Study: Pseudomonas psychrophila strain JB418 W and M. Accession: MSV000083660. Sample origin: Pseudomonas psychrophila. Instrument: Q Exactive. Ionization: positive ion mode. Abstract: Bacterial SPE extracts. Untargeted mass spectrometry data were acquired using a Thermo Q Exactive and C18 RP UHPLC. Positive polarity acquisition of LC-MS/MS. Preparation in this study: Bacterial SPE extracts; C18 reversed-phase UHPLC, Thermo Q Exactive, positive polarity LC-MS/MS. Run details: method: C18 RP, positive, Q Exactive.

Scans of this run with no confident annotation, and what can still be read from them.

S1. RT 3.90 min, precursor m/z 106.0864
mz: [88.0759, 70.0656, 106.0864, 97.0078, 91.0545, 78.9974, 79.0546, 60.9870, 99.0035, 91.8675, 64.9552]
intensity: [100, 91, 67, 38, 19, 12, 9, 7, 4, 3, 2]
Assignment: [M+H]+ of C4H11NO2, probably Diethanolamine, OCCNCCO. Class: Organonitrogen compounds. A better scan would help confirm this.
Fragment ions: 106.0864: C4H12NO2+ precursor | 88.0759: C4H10NO+ (H2O lost) | 70.0656: C4H8N+ (2 H2O lost)
Ranked candidates for C4H11NO2 [M+H]+: Diethanolamine, OCCNCCO, p=81% | not listed, p=19%

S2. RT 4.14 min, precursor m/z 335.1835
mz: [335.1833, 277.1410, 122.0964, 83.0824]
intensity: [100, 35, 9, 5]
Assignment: Ion formula probably C17H28NaO5+. This ion alone may not settle the call.
Fragment ions: 335.1833: C17H28NaO5+ precursor | 277.1410: C14H22NaO4+ (C3H6O lost)

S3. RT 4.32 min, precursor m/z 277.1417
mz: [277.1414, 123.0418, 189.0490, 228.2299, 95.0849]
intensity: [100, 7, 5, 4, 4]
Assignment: Ion formula probably C14H22NaO4+.
Fragment ions: 277.1414: C14H22NaO4+ precursor | 123.0418: C5H8NaO2+ (C9H14O2 lost) | 95.0849: C7H11+ (C7H11NaO4 lost)
Ranked candidates for C14H22O4 [M+Na]+: C=C1C(=O)OC(CCCCCCCC)C1C(=O)O, p=27% | not listed, p=73%

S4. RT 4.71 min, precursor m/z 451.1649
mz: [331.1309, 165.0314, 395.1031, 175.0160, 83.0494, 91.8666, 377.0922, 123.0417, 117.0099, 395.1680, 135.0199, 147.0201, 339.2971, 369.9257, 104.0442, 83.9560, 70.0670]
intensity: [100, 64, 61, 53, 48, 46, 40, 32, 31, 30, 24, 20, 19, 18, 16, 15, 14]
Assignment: Neutral losses: C4H8 to 395.1031. Low-mass fragments fit 83.0494 C5H7O+.

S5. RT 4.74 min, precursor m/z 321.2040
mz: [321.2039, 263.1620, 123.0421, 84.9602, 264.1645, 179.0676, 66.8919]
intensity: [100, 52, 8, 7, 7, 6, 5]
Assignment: Ion formula probably C17H30NaO4+.
Fragment ions: 321.2039: C17H30NaO4+ precursor | 263.1620: C14H24NaO3+ (C3H6O lost) | 179.0676: C8H12NaO3+ (C9H18O lost) | 123.0421: C5H8NaO2+ (C12H22O2 lost)

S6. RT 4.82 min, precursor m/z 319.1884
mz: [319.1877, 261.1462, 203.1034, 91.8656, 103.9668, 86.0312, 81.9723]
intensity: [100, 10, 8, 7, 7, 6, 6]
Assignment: Ion formula probably C17H28NaO4+. This ion alone may not settle the call.

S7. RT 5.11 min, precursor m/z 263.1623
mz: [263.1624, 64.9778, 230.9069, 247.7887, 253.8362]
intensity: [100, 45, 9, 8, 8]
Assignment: The ion is C14H24NaO3+. This ion alone may not settle the call.

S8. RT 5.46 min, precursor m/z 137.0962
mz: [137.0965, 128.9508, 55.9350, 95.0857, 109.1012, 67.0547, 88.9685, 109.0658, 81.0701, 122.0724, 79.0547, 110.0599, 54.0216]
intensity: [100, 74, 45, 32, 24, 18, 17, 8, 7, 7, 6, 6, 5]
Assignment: The ion is C9H13O+.

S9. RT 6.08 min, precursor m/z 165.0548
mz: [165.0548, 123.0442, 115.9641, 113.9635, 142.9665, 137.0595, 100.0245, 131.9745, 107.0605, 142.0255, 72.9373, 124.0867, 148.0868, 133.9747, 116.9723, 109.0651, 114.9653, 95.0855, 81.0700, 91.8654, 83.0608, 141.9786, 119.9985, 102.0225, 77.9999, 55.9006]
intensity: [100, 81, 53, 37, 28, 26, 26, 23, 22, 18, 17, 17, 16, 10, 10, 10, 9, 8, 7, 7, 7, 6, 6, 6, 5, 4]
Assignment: The ion is C9H9O3+. Much of the strong signal is not assigned to this ion.

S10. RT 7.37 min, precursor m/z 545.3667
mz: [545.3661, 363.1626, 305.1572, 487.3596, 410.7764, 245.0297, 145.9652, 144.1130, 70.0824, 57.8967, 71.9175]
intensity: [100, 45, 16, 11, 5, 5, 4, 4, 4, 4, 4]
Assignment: [M+Na]+ of C27H54O9; a weak lead is CCCCCCCCCCCCCOCCOCCOCCOCCOCCOCCOCC(=O)O or something close to it.
Fragment ions: 545.3661: C27H54NaO9+ precursor | 487.3596: C25H52NaO7+ (C2H2O2 lost) | 363.1626: C14H28NaO9+ (C13H26 lost) | 305.1572: C12H26NaO7+
Ranked candidates for C27H54O9 [M+Na]+: CCCCCCCCCCCCCOCCOCCOCCOCCOCCOCCOCC(=O)O, p=60% | not listed, p=40%

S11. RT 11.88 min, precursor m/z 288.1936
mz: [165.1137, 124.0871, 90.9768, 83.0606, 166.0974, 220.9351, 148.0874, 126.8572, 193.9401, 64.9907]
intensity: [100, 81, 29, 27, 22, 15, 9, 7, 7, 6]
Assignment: Low-mass fragments fit 165.1137 C8H13N4+, 124.0871 C6H10N3+, 83.0606 C4H7N2+. Ranked ion formulas (unconfirmed): C14H22N7+ 0.32.
